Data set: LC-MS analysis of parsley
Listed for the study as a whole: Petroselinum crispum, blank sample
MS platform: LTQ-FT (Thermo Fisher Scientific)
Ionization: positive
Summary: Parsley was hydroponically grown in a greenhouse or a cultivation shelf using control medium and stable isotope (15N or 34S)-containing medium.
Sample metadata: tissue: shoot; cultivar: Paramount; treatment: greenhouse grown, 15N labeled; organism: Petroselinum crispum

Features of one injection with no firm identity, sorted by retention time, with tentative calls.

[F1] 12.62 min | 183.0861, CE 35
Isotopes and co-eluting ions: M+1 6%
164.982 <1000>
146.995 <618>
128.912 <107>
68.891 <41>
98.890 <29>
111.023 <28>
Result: Reads as inorganic or metal-containing ion. A better scan would help confirm this.

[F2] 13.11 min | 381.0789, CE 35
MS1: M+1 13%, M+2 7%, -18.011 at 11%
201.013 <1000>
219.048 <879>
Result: Reads as inorganic or metal-containing ion. A better scan would help confirm this.

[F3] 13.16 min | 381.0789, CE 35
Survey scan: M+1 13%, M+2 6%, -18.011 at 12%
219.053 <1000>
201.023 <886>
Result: Reads as inorganic or metal-containing ion. A better scan would help confirm this.

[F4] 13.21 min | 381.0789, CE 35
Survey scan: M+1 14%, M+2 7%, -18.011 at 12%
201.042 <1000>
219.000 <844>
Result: Reads as inorganic or metal-containing ion. A better scan would help confirm this.

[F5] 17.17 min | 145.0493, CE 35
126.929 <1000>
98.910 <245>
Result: Tentative composition C6H9O4+. Some main peaks are unassigned, so the spectrum may be mixed.

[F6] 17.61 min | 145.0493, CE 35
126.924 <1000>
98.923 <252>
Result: Tentative composition C6H9O4+. Some main peaks are unassigned, so the spectrum may be mixed.

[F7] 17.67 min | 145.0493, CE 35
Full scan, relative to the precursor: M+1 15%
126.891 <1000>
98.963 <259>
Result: Tentative composition C6H9O4+. A better scan would help confirm this. Some main peaks are unassigned, so the spectrum may be mixed.

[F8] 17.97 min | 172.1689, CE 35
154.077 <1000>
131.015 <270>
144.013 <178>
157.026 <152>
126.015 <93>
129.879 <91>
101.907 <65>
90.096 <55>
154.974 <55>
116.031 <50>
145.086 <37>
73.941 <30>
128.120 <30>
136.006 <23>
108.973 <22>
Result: Tentative composition C10H22NO+. A better scan would help confirm this. Some main peaks are unassigned, so the spectrum may be mixed.

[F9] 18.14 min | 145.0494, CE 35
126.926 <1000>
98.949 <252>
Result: Tentative composition C6H9O4+. Some main peaks are unassigned, so the spectrum may be mixed.

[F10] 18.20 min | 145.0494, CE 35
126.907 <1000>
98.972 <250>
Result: Tentative composition C6H9O4+. Some main peaks are unassigned, so the spectrum may be mixed.

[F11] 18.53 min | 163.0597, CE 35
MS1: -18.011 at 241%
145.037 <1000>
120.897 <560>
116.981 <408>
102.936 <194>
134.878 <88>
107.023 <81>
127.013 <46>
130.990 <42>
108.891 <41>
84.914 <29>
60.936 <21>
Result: Tentative composition C6H11O5+. A better scan would help confirm this. Some main peaks are unassigned, so the spectrum may be mixed.

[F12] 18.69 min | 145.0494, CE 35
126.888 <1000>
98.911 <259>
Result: Tentative composition C6H9O4+. Some main peaks are unassigned, so the spectrum may be mixed.

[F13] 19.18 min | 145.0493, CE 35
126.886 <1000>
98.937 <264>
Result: Tentative composition C6H9O4+. Some main peaks are unassigned, so the spectrum may be mixed.

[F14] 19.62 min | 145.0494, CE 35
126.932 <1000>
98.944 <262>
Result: Tentative composition C6H9O4+. This ion alone may not settle the call. Some main peaks are unassigned, so the spectrum may be mixed.

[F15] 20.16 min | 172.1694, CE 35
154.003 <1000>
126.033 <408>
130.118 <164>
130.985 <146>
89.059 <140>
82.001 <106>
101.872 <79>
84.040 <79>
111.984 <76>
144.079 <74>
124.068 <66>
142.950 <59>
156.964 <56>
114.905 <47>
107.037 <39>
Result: Tentative composition C10H22NO+. Some main peaks are unassigned, so the spectrum may be mixed.
